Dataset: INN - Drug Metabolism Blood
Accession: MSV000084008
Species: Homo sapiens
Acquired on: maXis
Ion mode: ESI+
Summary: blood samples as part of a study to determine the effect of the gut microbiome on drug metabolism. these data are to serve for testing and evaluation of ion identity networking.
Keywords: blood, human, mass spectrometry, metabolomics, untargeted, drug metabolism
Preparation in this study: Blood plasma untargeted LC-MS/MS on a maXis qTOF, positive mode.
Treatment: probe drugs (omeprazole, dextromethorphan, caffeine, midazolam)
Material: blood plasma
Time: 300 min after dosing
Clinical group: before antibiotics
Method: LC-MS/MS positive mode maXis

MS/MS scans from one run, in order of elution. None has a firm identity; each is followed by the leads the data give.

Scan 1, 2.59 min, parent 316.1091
- (135.0464,9) "C5H11O2S+ (C11H7N3 lost)"
- (150.0905,32) "C9H12NO+ (C7H6N2OS lost)"
- (151.1012,7)
- (177.0298,12)
- (182.0610,56) "C12H8NO+ (C4H10N2OS lost)"
- (185.0661,9)
- (208.9086,14)
- (230.9896,8)
- (267.0957,8)
- (279.0492,9)
- (282.0865,5)
- (282.1147,9)
- (314.1011,14)
- (316.1102,100) "C16H18N3O2S+ (precursor)"
ID: Likely formula C16H17N3O2S ([M+H]+, ion C16H18N3O2S+). A better scan would help confirm this. Estimated probability 0.71.
Chance of each structure for C16H17N3O2S [M+H]+: Omeprazole 4-desmethylthioether, COc1ccc2nc(SCc3[nH]cc(C)c(=O)c3C)[nH]c2c1 0.32; COc1ccc2nc(SCc3ncc(CO)cc3C)[nH]c2c1 (in silico) 0.04; COc1ccc2nc(S(=O)Cc3ncc(C)cc3C)[nH]c2c1 0.03; none of these 0.61

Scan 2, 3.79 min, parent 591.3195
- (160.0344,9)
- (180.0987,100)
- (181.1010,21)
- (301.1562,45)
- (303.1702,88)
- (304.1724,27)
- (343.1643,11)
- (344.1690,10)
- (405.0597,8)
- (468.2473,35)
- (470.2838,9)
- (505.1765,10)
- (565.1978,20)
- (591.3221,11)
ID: Ion formula probably C30H48NaO10+. A better scan would help confirm this. Estimated probability 0.61.

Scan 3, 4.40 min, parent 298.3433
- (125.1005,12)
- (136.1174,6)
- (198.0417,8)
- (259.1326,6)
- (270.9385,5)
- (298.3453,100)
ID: Ion formula probably C20H44N+. A better scan would help confirm this.

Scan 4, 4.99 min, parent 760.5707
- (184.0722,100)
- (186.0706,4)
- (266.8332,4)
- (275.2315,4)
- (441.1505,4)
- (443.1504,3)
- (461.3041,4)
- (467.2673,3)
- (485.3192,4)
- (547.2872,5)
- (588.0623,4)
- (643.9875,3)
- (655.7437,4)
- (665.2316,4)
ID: Probably PC 34:2, C42H80NO8P, as [M+H]+. The selected precursor is its M+2 isotope peak. Estimated probability 0.74.

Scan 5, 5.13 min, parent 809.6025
- (124.9988,12)
- (184.0716,100) "C5H15NO4P+"
- (185.0692,8)
- (186.0725,13)
- (379.1657,7)
- (482.1569,8)
- (513.3386,7)
- (581.9695,8)
- (625.5211,11)
- (626.5150,10)
- (627.5299,8)
- (736.3297,8)
- (743.1170,10)
- (774.0146,9)
ID: Probably PC 34:1;O2, C42H82NO10P, as [M+NH4]+. Estimated probability 0.89.

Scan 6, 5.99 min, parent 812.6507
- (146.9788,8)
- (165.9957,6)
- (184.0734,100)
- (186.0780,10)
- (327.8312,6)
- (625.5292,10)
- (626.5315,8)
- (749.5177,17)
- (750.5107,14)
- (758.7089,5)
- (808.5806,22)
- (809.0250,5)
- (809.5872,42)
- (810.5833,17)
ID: Ion formula probably C47H89NO7P+. The selected precursor is its M+2 isotope peak.

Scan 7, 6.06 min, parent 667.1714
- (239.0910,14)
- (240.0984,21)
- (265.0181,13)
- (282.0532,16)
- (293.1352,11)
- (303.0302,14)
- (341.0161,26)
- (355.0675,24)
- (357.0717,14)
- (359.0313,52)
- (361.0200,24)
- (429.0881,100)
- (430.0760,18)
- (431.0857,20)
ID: Reads as siloxane background ion. A better scan would help confirm this. Estimated probability 0.92.
